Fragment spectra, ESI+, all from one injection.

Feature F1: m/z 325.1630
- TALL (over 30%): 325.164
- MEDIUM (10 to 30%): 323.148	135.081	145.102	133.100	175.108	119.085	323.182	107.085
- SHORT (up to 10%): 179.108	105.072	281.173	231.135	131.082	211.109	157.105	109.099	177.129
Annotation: Composition C17H25O6+; not identified further. This scan alone may not settle the call. RT = 3.3 min

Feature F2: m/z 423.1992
- TALL (over 30%): 423.199 [C20H32NaO8+ (precursor)]	223.130 [C11H20NaO3+]	421.185
- MEDIUM (10 to 30%): 405.192	247.131 [C13H20NaO3+ (loss of C7H12O5)]
- SHORT (up to 10%): 211.112 [C15H15O+]	407.195	119.085 [C9H11+]	145.101 [C11H13+]	224.136	181.122 [C11H17O2+]	175.113	178.083	253.131	167.104 [C8H16NaO2+]	137.096 [C9H13O+]	339.113	123.079
Annotation: Ion formula probably C20H32NaO8+. This scan alone may not settle the call. Confidence 0.80. RT = 3.3 min

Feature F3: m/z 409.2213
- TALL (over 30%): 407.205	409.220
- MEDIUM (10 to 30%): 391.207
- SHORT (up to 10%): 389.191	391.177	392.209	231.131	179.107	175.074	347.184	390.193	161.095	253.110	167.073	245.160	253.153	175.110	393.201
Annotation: Ion formula probably C20H34NaO7+. This scan alone may not settle the call. RT = 3.4 min

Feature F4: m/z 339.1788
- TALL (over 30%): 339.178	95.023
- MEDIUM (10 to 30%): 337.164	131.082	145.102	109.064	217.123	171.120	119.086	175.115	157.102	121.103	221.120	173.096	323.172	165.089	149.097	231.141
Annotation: Ion formula probably C18H27O6+. This scan alone may not settle the call. RT = 3.4 min

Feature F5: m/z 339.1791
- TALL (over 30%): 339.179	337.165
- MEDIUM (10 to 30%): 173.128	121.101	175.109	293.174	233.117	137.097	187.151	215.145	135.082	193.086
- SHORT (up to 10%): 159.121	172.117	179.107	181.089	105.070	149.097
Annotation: Ion formula probably C18H27O6+. RT = 3.5 min

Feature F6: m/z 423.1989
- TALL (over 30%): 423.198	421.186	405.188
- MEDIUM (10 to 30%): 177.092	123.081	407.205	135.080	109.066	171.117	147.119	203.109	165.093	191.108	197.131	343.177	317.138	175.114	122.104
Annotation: Ion formula probably C20H32NaO8+. This scan alone may not settle the call. RT = 3.5 min

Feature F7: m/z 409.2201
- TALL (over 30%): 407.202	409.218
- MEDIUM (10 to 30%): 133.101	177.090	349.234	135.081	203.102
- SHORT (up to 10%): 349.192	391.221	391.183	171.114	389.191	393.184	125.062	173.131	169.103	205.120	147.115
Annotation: Ion formula probably C20H34NaO7+. This scan alone may not settle the call. RT = 3.6 min

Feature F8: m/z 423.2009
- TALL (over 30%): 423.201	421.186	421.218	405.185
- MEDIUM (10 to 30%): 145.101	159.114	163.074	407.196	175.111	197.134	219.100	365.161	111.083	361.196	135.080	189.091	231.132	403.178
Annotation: C22H31O8+; most likely C22H30O8 as [M+H]+. No structure assigned. RT = 3.6 min

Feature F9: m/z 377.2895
- TALL (over 30%): 149.133 [C11H17+]	121.101 [C9H13+]	135.117 [C10H15+]	109.102 [C8H13+]	95.087	123.117 [C9H15+]	245.227 [C18H29+ (loss of C2H12O6)]	163.148 [C12H19+]	107.087	305.246 [C20H33O2+ (loss of H8O4)]	137.133 [C10H17+]	177.165
- MEDIUM (10 to 30%): 249.186	189.163 [C14H21+ (loss of C6H20O6)]	205.195 [C15H25+ (loss of C5H16O6)]	191.179 [C14H23+ (loss of C6H18O6)]	175.148 [C13H19+]	133.101 [C10H13+]
Annotation: Ion formula probably C20H41O6+. This ion alone may not settle the call. Confidence 0.86. RT = 3.6 min

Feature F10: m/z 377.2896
- TALL (over 30%): 109.100 [C8H13+]	95.087	135.117 [C10H15+]	149.132 [C11H17+]	121.103	107.085 [C8H11+]	123.118	163.148 [C12H19+]	137.133 [C10H17+]	245.227 [C18H29+ (loss of C2H12O6)]	161.137	177.164 [C13H21+]	305.251	133.101 [C10H13+]
- MEDIUM (10 to 30%): 147.117 [C11H15+]	361.158	163.109	179.184
Annotation: Ion formula probably C20H41O6+. This ion alone may not settle the call. Confidence 0.89. RT = 3.6 min

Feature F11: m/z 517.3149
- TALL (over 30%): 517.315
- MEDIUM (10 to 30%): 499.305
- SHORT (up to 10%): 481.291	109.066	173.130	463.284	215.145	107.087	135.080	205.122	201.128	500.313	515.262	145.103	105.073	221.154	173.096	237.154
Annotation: Composition C30H45O7+; not identified further. RT = 3.6 min

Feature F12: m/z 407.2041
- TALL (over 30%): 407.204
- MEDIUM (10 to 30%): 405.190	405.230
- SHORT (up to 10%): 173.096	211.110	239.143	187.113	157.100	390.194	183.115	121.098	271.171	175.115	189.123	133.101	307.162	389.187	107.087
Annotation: Ion formula probably C20H32NaO7+. This scan alone may not settle the call. RT = 3.7 min

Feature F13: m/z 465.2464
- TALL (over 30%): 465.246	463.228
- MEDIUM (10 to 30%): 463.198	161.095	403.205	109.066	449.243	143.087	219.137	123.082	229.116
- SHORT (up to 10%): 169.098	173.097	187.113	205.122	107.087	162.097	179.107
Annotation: Ion formula probably C23H38NaO8+. This scan alone may not settle the call. RT = 3.7 min

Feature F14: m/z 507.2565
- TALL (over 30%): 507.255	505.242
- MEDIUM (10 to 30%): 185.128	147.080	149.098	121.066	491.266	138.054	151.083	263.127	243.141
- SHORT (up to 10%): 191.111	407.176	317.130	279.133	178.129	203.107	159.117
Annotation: Ion formula probably C25H40NaO9+. This scan alone may not settle the call. RT = 3.7 min

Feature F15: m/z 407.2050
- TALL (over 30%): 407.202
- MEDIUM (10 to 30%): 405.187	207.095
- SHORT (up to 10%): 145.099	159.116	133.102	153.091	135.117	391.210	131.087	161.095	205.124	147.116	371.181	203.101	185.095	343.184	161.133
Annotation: By mass alone: 147.116 C11H15+, 135.117 C10H15+. RT = 3.7 min

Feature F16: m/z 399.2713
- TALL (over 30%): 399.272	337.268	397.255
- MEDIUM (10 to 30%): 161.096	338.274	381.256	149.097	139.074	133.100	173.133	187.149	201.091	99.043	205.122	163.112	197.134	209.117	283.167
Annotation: Ion formula probably C20H40NaO6+. This scan alone may not settle the call. RT = 3.7 min

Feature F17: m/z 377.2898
- TALL (over 30%): 109.102 [C8H13+]	149.133 [C11H17+]	135.117 [C10H15+]	121.102 [C9H13+]	95.088	137.133	107.086 [C8H11+]	159.118 [C12H15+]	123.117 [C9H15+]	147.117 [C11H15+]	245.221	163.150
- MEDIUM (10 to 30%): 133.101 [C10H13+]	175.113	123.081 [C8H11O+]	111.116 [C8H15+]	177.127 [C12H17O+]	193.122 [C12H17O2+ (loss of C8H24O4)]
Annotation: Ion formula probably C20H41O6+. This ion alone may not settle the call. Confidence 0.78. RT = 3.7 min

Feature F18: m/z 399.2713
- TALL (over 30%): 399.270 [C20H40NaO6+ (precursor)]	337.272 [C19H38NaO3+ (loss of CH2O3)]
- MEDIUM (10 to 30%): 397.255	147.117 [C11H15+]	338.276	109.065 [C7H9O+]	145.102 [C11H13+]	181.086 [C10H13O3+]	397.214	207.103	197.130	203.142 [C14H19O+ (loss of C6H21NaO5)]	119.084	193.093	339.262	125.063	243.120 [C10H20NaO5+ (loss of C10H20O)]	187.060
Annotation: C20H40NaO6+; most likely C20H40O6 as [M+Na]+. No structure assigned. This scan alone may not settle the call. Confidence 0.83. RT = 3.7 min

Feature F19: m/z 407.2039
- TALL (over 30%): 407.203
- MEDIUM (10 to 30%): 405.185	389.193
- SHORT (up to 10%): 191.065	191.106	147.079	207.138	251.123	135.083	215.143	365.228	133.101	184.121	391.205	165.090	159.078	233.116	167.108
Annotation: Ion formula probably C20H32NaO7+. RT = 3.7 min

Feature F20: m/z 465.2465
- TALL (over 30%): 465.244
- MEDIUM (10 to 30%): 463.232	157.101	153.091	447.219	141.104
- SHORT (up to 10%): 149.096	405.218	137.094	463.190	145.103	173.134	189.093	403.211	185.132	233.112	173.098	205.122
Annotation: By mass alone: 157.101 C12H13+, 153.091 C9H13O2+. RT = 3.7 min

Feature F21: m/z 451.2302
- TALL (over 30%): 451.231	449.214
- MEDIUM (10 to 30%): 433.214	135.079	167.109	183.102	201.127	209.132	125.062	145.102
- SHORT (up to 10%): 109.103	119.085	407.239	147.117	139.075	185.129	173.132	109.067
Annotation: Composition C22H36NaO8+; not identified further. This scan alone may not settle the call. RT = 3.8 min

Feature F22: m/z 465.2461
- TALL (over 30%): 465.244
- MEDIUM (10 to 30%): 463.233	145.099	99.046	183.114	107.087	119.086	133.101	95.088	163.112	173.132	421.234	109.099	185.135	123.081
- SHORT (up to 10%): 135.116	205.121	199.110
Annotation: By mass alone: 173.132 C13H17+, 163.112 C11H15O+, 133.101 C10H13+, 123.081 C8H11O+, 119.086 C9H11+. RT = 3.8 min

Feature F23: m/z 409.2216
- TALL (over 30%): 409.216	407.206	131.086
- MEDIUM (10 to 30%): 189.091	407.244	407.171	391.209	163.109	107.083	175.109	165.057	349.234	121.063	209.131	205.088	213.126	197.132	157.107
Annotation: No annotation. RT = 3.8 min

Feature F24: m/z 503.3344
- TALL (over 30%): 285.147 [C18H21O3+]	177.091 [C11H13O2+]	289.215 [C19H29O2+]
- MEDIUM (10 to 30%): 131.086 [C10H11+]	243.210 [C18H27+]	245.119	271.207 [C19H27O+]	133.100	503.337 [C30H47O6+ (precursor)]	137.061	159.116 [C12H15+]	286.152	173.130	259.132 [C16H19O3+]	205.123 [C13H17O2+]	287.163 [C18H23O3+]	397.282	159.081 [C11H11O+]
Annotation: Composition C30H47O6+; not identified further. This scan alone may not settle the call. Confidence 0.91. RT = 3.8 min

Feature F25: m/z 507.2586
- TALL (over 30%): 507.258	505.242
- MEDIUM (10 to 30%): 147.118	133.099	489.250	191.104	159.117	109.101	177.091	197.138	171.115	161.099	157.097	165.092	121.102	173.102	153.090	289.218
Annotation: Ion formula probably C27H39O9+. This scan alone may not settle the call. RT = 3.8 min

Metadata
Source: Atta texana
MS platform: maXis
Study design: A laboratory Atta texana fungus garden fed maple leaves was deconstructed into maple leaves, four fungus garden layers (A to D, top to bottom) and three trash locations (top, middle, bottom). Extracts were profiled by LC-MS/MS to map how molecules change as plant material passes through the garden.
Sample: material: fungus garden; setting: fungus garden layer C; extract: dichloromethane-methanol (2:1); method: C18 reversed phase LC, maXis Q-TOF, ESI positive
Data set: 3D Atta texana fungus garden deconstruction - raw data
